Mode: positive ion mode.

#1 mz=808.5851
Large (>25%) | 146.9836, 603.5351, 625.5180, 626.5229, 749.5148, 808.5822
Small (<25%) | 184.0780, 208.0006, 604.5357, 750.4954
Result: Composition C44H84NNaO8P+; not identified further. Likely class: Glycerophospholipids. Confidence 0.95. It comes off at 6.7 min.
Peak assignments: 146.9836: C4H4O4P+; 626.5229: C35H74NNaO4P+; 749.5148: C41H75NaO8P+; 808.5822: C44H84NNaO8P+ precursor

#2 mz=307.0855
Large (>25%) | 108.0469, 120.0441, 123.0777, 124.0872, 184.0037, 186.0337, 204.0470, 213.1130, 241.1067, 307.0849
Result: [M+H]+ of C13H14N4O3S, probably Cc1cc(C)nc(NS(=O)(=O)c2ccc(NC=O)cc2)n1. Likely class: Benzene and substituted derivatives. Confidence 0.70. It comes off at 2.6 min.
Peak assignments: 120.0441: C7H6NO+ (*c1ccc(NC=O)cc1); 124.0872: C6H10N3+ (*Nc1nc(C)cc(C)n1); 186.0337: C6H8N3O2S+ (*S(=O)(=O)Nc1nc(C)cc(C)n1); 213.1130: C12H13N4+; 307.0849: C13H15N4O3S+ precursor
Structure candidates for C13H14N4O3S [M+H]+, most likely first: 0.70 Cc1cc(C)nc(NS(=O)(=O)c2ccc(NC=O)cc2)n1; 0.30 other

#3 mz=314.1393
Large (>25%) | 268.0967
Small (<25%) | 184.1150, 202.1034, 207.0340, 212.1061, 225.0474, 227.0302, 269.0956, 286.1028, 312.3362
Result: [M+H]+ of C18H19NO4, probably Coumarin 314, CCOC(=O)c1cc2cc3c4c(c2oc1=O)CCCN4CCC3. Likely class: Coumarins and derivatives. A better scan would help confirm this. Confidence 0.89. It comes off at 5.7 min.
Peak assignments: 268.0967: C16H14NO3+
Structure candidates for C18H19NO4 [M+H]+, most likely first: 0.89 Coumarin 314, CCOC(=O)c1cc2cc3c4c(c2oc1=O)CCCN4CCC3; 0.11 other

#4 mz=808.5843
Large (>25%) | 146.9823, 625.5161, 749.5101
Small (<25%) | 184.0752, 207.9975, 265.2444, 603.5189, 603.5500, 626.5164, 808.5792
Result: Tentative composition C44H84NNaO8P+. Likely class: Glycerophospholipids. A better scan would help confirm this. Confidence 0.86. It comes off at 6.7 min.
Peak assignments: 146.9823: C2H5NaO4P+; 184.0752: C12H10NO+; 207.9975: C3H8NNaO6P+; 749.5101: C41H75NaO8P+; 808.5792: C44H84NNaO8P+ precursor

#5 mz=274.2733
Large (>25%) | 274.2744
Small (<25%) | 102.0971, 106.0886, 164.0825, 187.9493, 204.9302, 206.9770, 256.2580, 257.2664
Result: Tentative composition C16H36NO2+. It comes off at 5.0 min.

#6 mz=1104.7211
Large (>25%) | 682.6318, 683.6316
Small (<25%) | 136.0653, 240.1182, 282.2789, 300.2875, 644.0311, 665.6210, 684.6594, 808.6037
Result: Tentatively MIPC-D (C24), CCCCCCCCCCCCCCCCCCCCCC(O)C(O)C(=O)NC(COP(=O)(O)OC1C(O)C(O)C(O)C(O)C1OC1OC(CO)C(O)C(O)C1O)C(O)C(O)CCCCCCCCCCCCCC or a related isomer (C54H106NO19P, [M+H]+). A better scan would help confirm this. Confidence 0.50. It comes off at 6.5 min.
Peak assignments: 282.2789: C18H36NO+; 682.6318: C42H84NO5+; 808.6037: C43H87NO10P+
Structure candidates for C54H106NO19P [M+H]+, most likely first: 0.15 MIPC-D (C24), CCCCCCCCCCCCCCCCCCCCCC(O)C(O)C(=O)NC(COP(=O)(O)OC1C(O)C(O)C(O)C(O)C1OC1OC(CO)C(O)C(O)C1O)C(O)C(O)CCCCCCCCCCCCCC; 0.85 other

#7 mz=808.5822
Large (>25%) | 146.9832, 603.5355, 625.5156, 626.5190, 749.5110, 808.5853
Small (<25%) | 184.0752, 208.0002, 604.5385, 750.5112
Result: Composition C44H84NNaO8P+; not identified further. Likely class: Glycerophospholipids. Confidence 0.95. It comes off at 7.3 min.
Peak assignments: 184.0752: C12H10NO+; 749.5110: C41H75NaO8P+; 808.5853: C44H84NNaO8P+ precursor

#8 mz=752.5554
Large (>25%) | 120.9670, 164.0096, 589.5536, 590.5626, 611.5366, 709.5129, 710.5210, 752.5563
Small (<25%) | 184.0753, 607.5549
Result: Composition C41H80NNaO7P+; not identified further. Likely class: Glycerophospholipids. Confidence 0.95. It comes off at 7.8 min.
Peak assignments: 184.0753: C12H10NO+; 611.5366: C39H72NaO3+; 709.5129: C39H75NaO7P+; 752.5563: C41H80NNaO7P+ precursor

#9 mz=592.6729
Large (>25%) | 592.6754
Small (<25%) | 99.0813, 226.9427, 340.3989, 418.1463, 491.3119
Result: Tentative composition C41H86N+. A better scan would help confirm this. It comes off at 7.3 min.

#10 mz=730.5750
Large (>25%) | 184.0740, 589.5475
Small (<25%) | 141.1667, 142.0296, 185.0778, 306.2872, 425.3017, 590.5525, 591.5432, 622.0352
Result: Tentative composition C41H81NO7P+. Likely class: Glycerophospholipids. Confidence 0.83. It comes off at 6.0 min.
Peak assignments: 184.0740: C5H15NO4P+; 425.3017: C21H46O6P+

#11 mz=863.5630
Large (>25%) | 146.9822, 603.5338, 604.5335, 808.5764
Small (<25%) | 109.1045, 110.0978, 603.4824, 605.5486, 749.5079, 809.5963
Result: Likely formula C45H83O13P ([M+H]+, ion C45H84O13P+). A better scan would help confirm this. Confidence 0.70. It comes off at 7.4 min.
Peak assignments: 603.4824: C34H67O8+; 603.5338: C39H71O4+; 605.5486: C39H73O4+

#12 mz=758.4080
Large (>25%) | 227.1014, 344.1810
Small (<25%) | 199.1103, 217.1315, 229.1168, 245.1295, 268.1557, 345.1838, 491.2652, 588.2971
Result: Likely formula C37H55N7O10 ([M+H]+, ion C37H56N7O10+). Likely class: Carboxylic acids and derivatives. Confidence 0.83. It comes off at 3.5 min.
Peak assignments: 245.1295: C14H17N2O2+
Structure candidates for C37H55N7O10 [M+H]+, most likely first: 0.22 CC(NC(=O)C(N)C(C)C)C(=O)N1CCCC1C(=O)NC(Cc1ccccc1)C(=O)N1CCCC1C(=O)NC(CCC(=O)O)C(=O)NC(C(=O)O)C(C)C (in silico); 0.78 other

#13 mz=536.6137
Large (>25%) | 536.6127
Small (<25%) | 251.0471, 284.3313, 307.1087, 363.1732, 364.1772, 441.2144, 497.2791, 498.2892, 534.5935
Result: Tentative composition C37H78N+. It comes off at 7.1 min.

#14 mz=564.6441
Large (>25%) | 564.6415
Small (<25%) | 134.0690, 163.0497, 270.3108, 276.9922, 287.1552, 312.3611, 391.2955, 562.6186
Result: Tentative composition C39H82N+. It comes off at 7.2 min.

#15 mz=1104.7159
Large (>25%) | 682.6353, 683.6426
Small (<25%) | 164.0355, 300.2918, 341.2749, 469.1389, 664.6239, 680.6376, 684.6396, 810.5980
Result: Tentatively MIPC-D (C24), CCCCCCCCCCCCCCCCCCCCCC(O)C(O)C(=O)NC(COP(=O)(O)OC1C(O)C(O)C(O)C(O)C1OC1OC(CO)C(O)C(O)C1O)C(O)C(O)CCCCCCCCCCCCCC or a related isomer (C54H106NO19P, [M+H]+). Confidence 0.52. It comes off at 7.2 min.
Peak assignments: 300.2918: C18H38NO2+; 664.6239: C42H82NO4+; 682.6353: C42H84NO5+; 810.5980: C42H84NO13+
Structure candidates for C54H106NO19P [M+H]+, most likely first: 0.16 MIPC-D (C24), CCCCCCCCCCCCCCCCCCCCCC(O)C(O)C(=O)NC(COP(=O)(O)OC1C(O)C(O)C(O)C(O)C1OC1OC(CO)C(O)C(O)C1O)C(O)C(O)CCCCCCCCCCCCCC; 0.84 other

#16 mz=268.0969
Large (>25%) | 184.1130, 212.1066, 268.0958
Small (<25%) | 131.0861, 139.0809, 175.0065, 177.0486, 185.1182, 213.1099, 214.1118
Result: Composition C16H14NO3+; not identified further. Likely class: Coumarins and derivatives. A better scan would help confirm this. Confidence 0.93. It comes off at 4.8 min.
Peak assignments: 131.0861: C10H11+; 184.1130: C13H14N+; 212.1066: C14H14NO+; 268.0958: C16H14NO3+ precursor
Structure candidates for C16H15NO4 [M+H-H2O]+, most likely first: 0.30 Coumarin 343, O=C(O)c1cc2cc3c4c(c2oc1=O)CCCN4CCC3; 0.70 other

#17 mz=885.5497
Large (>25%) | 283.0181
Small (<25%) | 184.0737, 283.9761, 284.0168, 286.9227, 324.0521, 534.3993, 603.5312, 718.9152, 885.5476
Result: Tentative composition C45H83NaO13P+. A better scan would help confirm this. Confidence 0.60. It comes off at 6.5 min.
Peak assignments: 184.0737: C9H12O4+•; 283.0181: C6H13NaO9P+; 284.0168: C11H8O9+•; 603.5312: C37H72NaO4+; 885.5476: C45H83NaO13P+ precursor

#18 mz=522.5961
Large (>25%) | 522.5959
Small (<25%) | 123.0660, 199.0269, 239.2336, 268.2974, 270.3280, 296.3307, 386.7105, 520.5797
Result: Tentative composition C36H76N+. It comes off at 7.8 min.

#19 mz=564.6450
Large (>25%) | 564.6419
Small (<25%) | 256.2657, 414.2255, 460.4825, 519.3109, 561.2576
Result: Tentative composition C39H82N+. A better scan would help confirm this. It comes off at 7.0 min.

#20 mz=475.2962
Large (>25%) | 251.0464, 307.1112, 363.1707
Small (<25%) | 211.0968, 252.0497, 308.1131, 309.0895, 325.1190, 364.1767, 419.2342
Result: Likely formula C28H43O4P ([M+H]+, ion C28H44O4P+). Likely class: Organic phosphoric acids and derivatives. Confidence 0.90. It comes off at 7.1 min.
Peak assignments: 251.0464: C12H12O4P+; 307.1112: C16H20O4P+; 363.1707: C20H28O4P+
Structure candidates for C28H43O4P [M+H]+, most likely first: 0.30 bis(2,4-ditert-butylphenyl) hydrogen phosphate, CC(C)(C)c1ccc(OP(=O)(O)Oc2ccc(C(C)(C)C)cc2C(C)(C)C)c(C(C)(C)C)c1; 0.07 bis(2,6-ditert-butylphenyl) hydrogen phosphate, CC(C)(C)c1cccc(C(C)(C)C)c1OP(=O)(O)Oc1c(C(C)(C)C)cccc1C(C)(C)C; 0.04 CC(C)(C)CC(C)(C)c1ccc(OP(=O)(O)Oc2ccc(C(C)(C)CC(C)(C)C)cc2)cc1; 0.03 bis(3,5-ditert-butylphenyl) hydrogen phosphate, CC(C)(C)c1cc(OP(=O)(O)Oc2cc(C(C)(C)C)cc(C(C)(C)C)c2)cc(C(C)(C)C)c1; 0.56 other

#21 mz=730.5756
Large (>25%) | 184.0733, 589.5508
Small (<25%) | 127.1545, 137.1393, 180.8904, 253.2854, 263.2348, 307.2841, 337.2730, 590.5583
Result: Tentative composition C41H81NO7P+. A better scan would help confirm this. Confidence 0.82. It comes off at 6.0 min.
Peak assignments: 184.0733: C5H15NO4P+; 337.2730: C21H37O3+

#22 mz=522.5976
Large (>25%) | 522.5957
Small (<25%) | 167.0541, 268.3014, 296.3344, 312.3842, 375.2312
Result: Tentative composition C36H76N+. It comes off at 7.5 min.

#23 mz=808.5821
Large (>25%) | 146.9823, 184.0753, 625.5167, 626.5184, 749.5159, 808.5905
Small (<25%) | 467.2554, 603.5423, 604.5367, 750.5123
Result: Composition C44H84NNaO8P+; not identified further. Likely class: Glycerophospholipids. Confidence 0.95. It comes off at 7.2 min.
Peak assignments: 146.9823: C2H5NaO4P+; 184.0753: C12H10NO+; 467.2554: C23H41NaO6P+; 808.5905: C44H84NNaO8P+ precursor

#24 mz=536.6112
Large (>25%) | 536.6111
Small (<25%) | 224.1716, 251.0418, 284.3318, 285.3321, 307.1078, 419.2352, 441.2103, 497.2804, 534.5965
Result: Tentative composition C37H78N+. A better scan would help confirm this. It comes off at 7.1 min.

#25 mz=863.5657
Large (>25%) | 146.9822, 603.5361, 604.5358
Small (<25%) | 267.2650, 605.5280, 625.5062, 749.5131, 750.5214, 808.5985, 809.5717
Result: Likely formula C45H83O13P ([M+H]+, ion C45H84O13P+). Likely class: Glycerophospholipids. Confidence 0.75. It comes off at 7.4 min.
Peak assignments: 603.5361: C39H71O4+; 625.5062: C37H69O7+; 749.5131: C43H74O8P+; 750.5214: C43H75O8P+•

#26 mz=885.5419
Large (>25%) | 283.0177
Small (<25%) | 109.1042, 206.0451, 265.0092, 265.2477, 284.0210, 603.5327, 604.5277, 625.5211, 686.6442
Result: Tentative composition C45H83NaO13P+. A better scan would help confirm this. It comes off at 6.7 min.

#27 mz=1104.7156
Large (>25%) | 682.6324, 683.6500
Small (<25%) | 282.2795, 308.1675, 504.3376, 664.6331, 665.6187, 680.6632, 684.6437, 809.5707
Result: Tentatively MIPC-D (C24), CCCCCCCCCCCCCCCCCCCCCC(O)C(O)C(=O)NC(COP(=O)(O)OC1C(O)C(O)C(O)C(O)C1OC1OC(CO)C(O)C(O)C1O)C(O)C(O)CCCCCCCCCCCCCC or a related isomer (C54H106NO19P, [M+H]+). Confidence 0.52. It comes off at 6.7 min.
Peak assignments: 282.2795: C18H36NO+; 682.6324: C42H84NO5+; 683.6500: C43H88O3P+; 684.6437: C42H87NO3P+
Structure candidates for C54H106NO19P [M+H]+, most likely first: 0.16 MIPC-D (C24), CCCCCCCCCCCCCCCCCCCCCC(O)C(O)C(=O)NC(COP(=O)(O)OC1C(O)C(O)C(O)C(O)C1OC1OC(CO)C(O)C(O)C1O)C(O)C(O)CCCCCCCCCCCCCC; 0.84 other

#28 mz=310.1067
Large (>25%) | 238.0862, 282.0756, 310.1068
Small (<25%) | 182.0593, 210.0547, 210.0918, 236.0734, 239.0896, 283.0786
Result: Tentative composition C18H16NO4+. Confidence 0.58. It comes off at 2.7 min.
Peak assignments: 210.0547: C13H8NO2+; 210.0918: C14H12NO+; 238.0862: C15H12NO2+; 282.0756: C16H12NO4+; 310.1068: C18H16NO4+ precursor

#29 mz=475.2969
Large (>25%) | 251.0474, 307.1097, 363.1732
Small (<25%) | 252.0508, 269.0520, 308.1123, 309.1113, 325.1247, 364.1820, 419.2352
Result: Likely formula C28H43O4P ([M+H]+, ion C28H44O4P+). Likely class: Organic phosphoric acids and derivatives. Confidence 0.89. It comes off at 7.0 min.
Peak assignments: 251.0474: C12H12O4P+; 307.1097: C16H20O4P+; 363.1732: C20H28O4P+; 364.1820: C20H29O4P+•
Structure candidates for C28H43O4P [M+H]+, most likely first: 0.30 bis(2,4-ditert-butylphenyl) hydrogen phosphate, CC(C)(C)c1ccc(OP(=O)(O)Oc2ccc(C(C)(C)C)cc2C(C)(C)C)c(C(C)(C)C)c1; 0.07 bis(2,6-ditert-butylphenyl) hydrogen phosphate, CC(C)(C)c1cccc(C(C)(C)C)c1OP(=O)(O)Oc1c(C(C)(C)C)cccc1C(C)(C)C; 0.04 CC(C)(C)CC(C)(C)c1ccc(OP(=O)(O)Oc2ccc(C(C)(C)CC(C)(C)C)cc2)cc1; 0.03 bis(3,5-ditert-butylphenyl) hydrogen phosphate, CC(C)(C)c1cc(OP(=O)(O)Oc2cc(C(C)(C)C)cc(C(C)(C)C)c2)cc(C(C)(C)C)c1; 0.56 other

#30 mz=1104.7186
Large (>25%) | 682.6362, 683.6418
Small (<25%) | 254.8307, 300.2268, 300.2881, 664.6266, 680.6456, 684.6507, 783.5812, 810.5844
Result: Tentatively MIPC-D (C24), CCCCCCCCCCCCCCCCCCCCCC(O)C(O)C(=O)NC(COP(=O)(O)OC1C(O)C(O)C(O)C(O)C1OC1OC(CO)C(O)C(O)C1O)C(O)C(O)CCCCCCCCCCCCCC or a related isomer (C54H106NO19P, [M+H]+). Confidence 0.51. It comes off at 6.6 min.
Peak assignments: 664.6266: C42H82NO4+; 682.6362: C42H84NO5+; 684.6507: C42H86NO5+; 783.5812: C41H83O13+; 810.5844: C42H85NO11P+
Structure candidates for C54H106NO19P [M+H]+, most likely first: 0.16 MIPC-D (C24), CCCCCCCCCCCCCCCCCCCCCC(O)C(O)C(=O)NC(COP(=O)(O)OC1C(O)C(O)C(O)C(O)C1OC1OC(CO)C(O)C(O)C1O)C(O)C(O)CCCCCCCCCCCCCC; 0.84 other

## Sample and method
Mass spectrometer: maXis
Method: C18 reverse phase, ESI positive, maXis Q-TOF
Run type: standard
Study: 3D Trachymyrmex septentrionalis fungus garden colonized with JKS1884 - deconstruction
